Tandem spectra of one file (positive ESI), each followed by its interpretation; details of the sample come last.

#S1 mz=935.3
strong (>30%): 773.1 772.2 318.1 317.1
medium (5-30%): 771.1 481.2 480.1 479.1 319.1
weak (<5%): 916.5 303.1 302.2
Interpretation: Ion formula probably C43H49O23+. The selected precursor is its M+2 isotope peak. (p = 0.61). Observed at 1153 s. Collision energy 35.

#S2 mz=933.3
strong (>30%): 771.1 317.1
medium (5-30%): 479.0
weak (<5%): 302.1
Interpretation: [M]+ of C43H49O23; a weak lead is Petunidin-3-coumaroyl rutinoside-5-glucoside, COc1cc(-c2[o+]c3cc(O)cc(OC4OC(CO)C(O)C(O)C4O)c3cc2OC2OC(COC3OC(C)C(OC(=O)C=Cc4ccc(O)cc4)C(O)C3O)C(O)C(O)C2O)cc(O)c1O or something close to it. A better scan would help confirm this. (p = 0.67). Observed at 1154 s. Collision energy 35.
Possible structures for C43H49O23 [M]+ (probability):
- Petunidin-3-coumaroyl rutinoside-5-glucoside, COc1cc(-c2[o+]c3cc(O)cc(OC4OC(CO)C(O)C(O)C4O)c3cc2OC2OC(COC3OC(C)C(OC(=O)C=Cc4ccc(O)cc4)C(O)C3O)C(O)C(O)C2O)cc(O)c1O (17%)
- other (83%)

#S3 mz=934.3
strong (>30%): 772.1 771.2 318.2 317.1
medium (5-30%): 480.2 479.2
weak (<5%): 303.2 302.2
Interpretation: Ion formula probably C43H49O23+. The selected precursor is its M+1 isotope peak. (p = 0.68). Observed at 1154 s. Collision energy 35.

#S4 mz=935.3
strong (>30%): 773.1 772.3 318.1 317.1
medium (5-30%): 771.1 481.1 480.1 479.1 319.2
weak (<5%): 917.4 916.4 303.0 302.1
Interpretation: Ion formula probably C43H49O23+. The selected precursor is its M+2 isotope peak. (p = 0.60). Observed at 1154 s. Collision energy 35.

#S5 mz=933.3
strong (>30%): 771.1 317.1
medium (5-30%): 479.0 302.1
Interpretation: Ion formula probably C43H49O23+. A better scan would help confirm this. (p = 0.70). Observed at 1156 s. Collision energy 35.

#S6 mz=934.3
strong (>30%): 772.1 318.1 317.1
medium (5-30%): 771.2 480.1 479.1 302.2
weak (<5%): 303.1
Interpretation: Ion formula probably C43H49O23+. The selected precursor is its M+1 isotope peak. (p = 0.69). Observed at 1156 s. Collision energy 35.

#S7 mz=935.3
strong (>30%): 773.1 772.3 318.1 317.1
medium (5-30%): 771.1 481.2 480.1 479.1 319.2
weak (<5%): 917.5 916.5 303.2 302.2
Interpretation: [M]+ of C43H49O23; a weak lead is Petunidin-3-coumaroyl rutinoside-5-glucoside, COc1cc(-c2[o+]c3cc(O)cc(OC4OC(CO)C(O)C(O)C4O)c3cc2OC2OC(COC3OC(C)C(OC(=O)C=Cc4ccc(O)cc4)C(O)C3O)C(O)C(O)C2O)cc(O)c1O or something close to it. The selected precursor is its M+2 isotope peak. (p = 0.60). Observed at 1156 s. Collision energy 35.

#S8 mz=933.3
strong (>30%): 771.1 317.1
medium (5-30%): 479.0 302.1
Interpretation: Ion formula probably C43H49O23+. A better scan would help confirm this. (p = 0.70). Observed at 1158 s. Collision energy 35.

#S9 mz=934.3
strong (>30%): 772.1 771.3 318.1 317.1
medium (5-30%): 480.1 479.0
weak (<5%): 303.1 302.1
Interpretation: [M]+ of C43H49O23; a weak lead is Petunidin-3-coumaroyl rutinoside-5-glucoside, COc1cc(-c2[o+]c3cc(O)cc(OC4OC(CO)C(O)C(O)C4O)c3cc2OC2OC(COC3OC(C)C(OC(=O)C=Cc4ccc(O)cc4)C(O)C3O)C(O)C(O)C2O)cc(O)c1O or something close to it. The selected precursor is its M+1 isotope peak. (p = 0.66). Observed at 1158 s. Collision energy 35.

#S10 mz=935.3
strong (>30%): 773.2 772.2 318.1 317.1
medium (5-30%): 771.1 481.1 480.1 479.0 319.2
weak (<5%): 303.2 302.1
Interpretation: [M]+ of C43H49O23; a weak lead is Petunidin-3-coumaroyl rutinoside-5-glucoside, COc1cc(-c2[o+]c3cc(O)cc(OC4OC(CO)C(O)C(O)C4O)c3cc2OC2OC(COC3OC(C)C(OC(=O)C=Cc4ccc(O)cc4)C(O)C3O)C(O)C(O)C2O)cc(O)c1O or something close to it. The selected precursor is its M+2 isotope peak. (p = 0.60). Observed at 1158 s. Collision energy 35.

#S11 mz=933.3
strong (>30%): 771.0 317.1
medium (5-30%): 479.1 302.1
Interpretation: Ion formula probably C43H49O23+. A better scan would help confirm this. Observed at 1159 s. Collision energy 35.

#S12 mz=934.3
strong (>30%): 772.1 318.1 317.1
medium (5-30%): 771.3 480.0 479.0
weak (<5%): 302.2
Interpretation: [M]+ of C43H49O23; a weak lead is Petunidin-3-coumaroyl rutinoside-5-glucoside, COc1cc(-c2[o+]c3cc(O)cc(OC4OC(CO)C(O)C(O)C4O)c3cc2OC2OC(COC3OC(C)C(OC(=O)C=Cc4ccc(O)cc4)C(O)C3O)C(O)C(O)C2O)cc(O)c1O or something close to it. The selected precursor is its M+1 isotope peak. (p = 0.65). Observed at 1160 s. Collision energy 35.

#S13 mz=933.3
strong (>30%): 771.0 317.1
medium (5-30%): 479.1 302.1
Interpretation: Ion formula probably C43H49O23+. A better scan would help confirm this. Observed at 1161 s. Collision energy 35.

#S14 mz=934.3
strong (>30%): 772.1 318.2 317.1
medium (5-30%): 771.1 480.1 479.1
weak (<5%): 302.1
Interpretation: Ion formula probably C43H49O23+. The selected precursor is its M+1 isotope peak. Observed at 1162 s. Collision energy 35.

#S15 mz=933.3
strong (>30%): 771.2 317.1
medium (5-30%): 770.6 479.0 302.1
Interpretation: [M]+ of C43H49O23; a weak lead is Petunidin-3-coumaroyl rutinoside-5-glucoside, COc1cc(-c2[o+]c3cc(O)cc(OC4OC(CO)C(O)C(O)C4O)c3cc2OC2OC(COC3OC(C)C(OC(=O)C=Cc4ccc(O)cc4)C(O)C3O)C(O)C(O)C2O)cc(O)c1O or something close to it. A better scan would help confirm this. (p = 0.67). Observed at 1164 s. Collision energy 35.
Possible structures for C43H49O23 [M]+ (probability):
- Petunidin-3-coumaroyl rutinoside-5-glucoside, COc1cc(-c2[o+]c3cc(O)cc(OC4OC(CO)C(O)C(O)C4O)c3cc2OC2OC(COC3OC(C)C(OC(=O)C=Cc4ccc(O)cc4)C(O)C3O)C(O)C(O)C2O)cc(O)c1O (17%)
- other (83%)

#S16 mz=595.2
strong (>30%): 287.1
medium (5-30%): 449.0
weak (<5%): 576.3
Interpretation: The ion is C27H31O15+. A better scan would help confirm this. (p = 0.92). Observed at 1268 s. Collision energy 35.
Possible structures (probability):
- Cyanidin-3-O-rutinoside, CC1OC(OCC2OC(Oc3cc4c(O)cc(O)cc4[o+]c3-c3ccc(O)c(O)c3)C(O)C(O)C2O)C(O)C(O)C1O as [M]+ (39%)
- kaempferol-3-O-rutinoside, CC1OC(OCC2OC(Oc3c(-c4ccc(O)cc4)oc4cc(O)cc(O)c4c3=O)C(O)C(O)C2O)C(O)C(O)C1O as [M+H]+ (3%)
- CC1OC(OC2C(CO)OC(Oc3cc4c(O)cc(O)cc4[o+]c3-c3ccc(O)c(O)c3)C(O)C2O)C(O)C(O)C1O as [M]+ (3%)
- CC1OC(OC2C(Oc3cc4c(O)cc(O)cc4[o+]c3-c3ccc(O)c(O)c3)OC(CO)C(O)C2O)C(O)C(O)C1O as [M]+ (3%)
- other (52%)

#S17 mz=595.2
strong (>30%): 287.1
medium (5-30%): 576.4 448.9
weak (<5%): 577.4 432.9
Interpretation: The ion is C27H31O15+. A better scan would help confirm this. Observed at 1270 s. Collision energy 35.

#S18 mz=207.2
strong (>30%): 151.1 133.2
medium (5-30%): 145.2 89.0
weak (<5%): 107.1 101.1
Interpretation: Ion formula probably C10H23O4+. A better scan would help confirm this. Observed at 1501 s. Collision energy 35.

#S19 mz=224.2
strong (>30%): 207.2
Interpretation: Ion formula probably C10H26NO4+. Another ion of the same compound would help confirm this. Observed at 1503 s. Collision energy 35.

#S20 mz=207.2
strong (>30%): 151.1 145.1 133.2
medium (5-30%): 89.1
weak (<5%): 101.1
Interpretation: Ion formula probably C10H23O4+. A better scan would help confirm this. Observed at 1504 s. Collision energy 35.

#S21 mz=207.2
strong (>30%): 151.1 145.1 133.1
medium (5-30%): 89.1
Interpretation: Ion formula probably C10H23O4+. A better scan would help confirm this. Observed at 1505 s. Collision energy 35.

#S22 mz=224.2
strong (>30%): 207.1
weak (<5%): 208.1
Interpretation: Ion formula probably C10H26NO4+. Another ion of the same compound would help confirm this. Observed at 1507 s. Collision energy 35.

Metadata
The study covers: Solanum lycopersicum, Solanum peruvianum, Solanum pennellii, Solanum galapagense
Instrument: LTQ-FT (Thermo Fisher Scientific)
Sample: tissue: fruit; cultivar: LA0372; organism: Solanum peruvianum
Study: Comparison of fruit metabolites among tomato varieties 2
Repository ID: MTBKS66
